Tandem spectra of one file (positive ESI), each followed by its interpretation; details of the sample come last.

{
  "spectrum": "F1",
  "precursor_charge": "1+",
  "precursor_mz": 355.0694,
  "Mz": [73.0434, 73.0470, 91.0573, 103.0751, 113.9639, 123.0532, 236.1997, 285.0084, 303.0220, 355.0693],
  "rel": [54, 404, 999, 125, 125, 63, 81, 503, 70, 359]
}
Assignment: Reads as siloxane background ion. Retention time: 556 s.

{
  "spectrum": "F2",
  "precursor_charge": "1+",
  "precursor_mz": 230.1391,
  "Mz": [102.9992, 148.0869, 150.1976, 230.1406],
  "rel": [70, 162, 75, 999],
  "ann": ["", "C8H10N3+ (loss of C4H6N2)", "", "precursor"]
}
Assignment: Likely formula C12H15N5 ([M+H]+, ion C12H16N5+). This scan alone may not settle the call. Retention time: 553 s.
Structure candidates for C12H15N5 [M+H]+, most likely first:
  0.29 Cc1cc(Nc2cc(C)nc(C)n2)nc(C)n1
  0.71 not listed

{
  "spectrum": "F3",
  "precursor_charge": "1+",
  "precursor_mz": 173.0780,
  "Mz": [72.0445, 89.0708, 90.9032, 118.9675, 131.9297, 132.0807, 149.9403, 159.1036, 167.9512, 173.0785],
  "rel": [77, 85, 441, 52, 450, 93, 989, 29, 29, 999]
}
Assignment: Reads as inorganic or metal-containing ion. Retention time: 553 s.

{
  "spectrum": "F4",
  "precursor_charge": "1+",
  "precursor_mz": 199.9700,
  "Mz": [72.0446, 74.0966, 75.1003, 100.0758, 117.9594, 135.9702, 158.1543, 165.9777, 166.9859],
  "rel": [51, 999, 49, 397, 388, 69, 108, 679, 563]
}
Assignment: No formula scored well. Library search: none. Retention time: 551 s.

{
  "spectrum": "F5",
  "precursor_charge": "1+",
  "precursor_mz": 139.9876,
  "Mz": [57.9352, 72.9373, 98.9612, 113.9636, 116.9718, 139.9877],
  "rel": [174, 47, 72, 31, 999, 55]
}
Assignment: Reads as inorganic or metal-containing ion. Retention time: 559 s.

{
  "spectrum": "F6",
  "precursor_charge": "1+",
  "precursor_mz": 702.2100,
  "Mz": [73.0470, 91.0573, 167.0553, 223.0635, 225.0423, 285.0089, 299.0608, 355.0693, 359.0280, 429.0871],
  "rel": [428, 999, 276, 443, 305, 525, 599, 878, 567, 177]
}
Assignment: Reads as siloxane background ion. Retention time: 556 s.

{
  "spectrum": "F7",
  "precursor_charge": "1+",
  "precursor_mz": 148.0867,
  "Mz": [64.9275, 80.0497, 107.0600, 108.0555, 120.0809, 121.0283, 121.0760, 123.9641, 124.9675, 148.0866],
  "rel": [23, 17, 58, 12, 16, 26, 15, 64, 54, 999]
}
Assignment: Tentative composition C8H10N3+. Retention time: 554 s.

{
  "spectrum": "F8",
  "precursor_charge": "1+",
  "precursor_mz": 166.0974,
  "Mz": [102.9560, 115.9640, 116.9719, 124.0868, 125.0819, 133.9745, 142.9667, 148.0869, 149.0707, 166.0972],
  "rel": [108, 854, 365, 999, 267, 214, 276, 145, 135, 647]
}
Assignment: Composition C8H12N3O+; not identified further. This scan alone may not settle the call. Some main peaks are unassigned, so the spectrum may be mixed. Retention time: 556 s.

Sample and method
Organism or sample type: Mus musculus
Mass spectrometer: Q Exactive
Preparation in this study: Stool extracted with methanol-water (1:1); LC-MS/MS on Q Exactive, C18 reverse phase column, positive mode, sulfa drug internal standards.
Sample metadata: latitude and longitude as deposited: 42.06 N, 87.67 W; sleep: ad libitum; extract: methanol-water (1:1); time: surgery; treatment: BBS (control); material: stool; method: C18 reverse phase, positive mode, Q Exactive; strain: C57BL/6N
Title: ONR Primary - Stool
MassIVE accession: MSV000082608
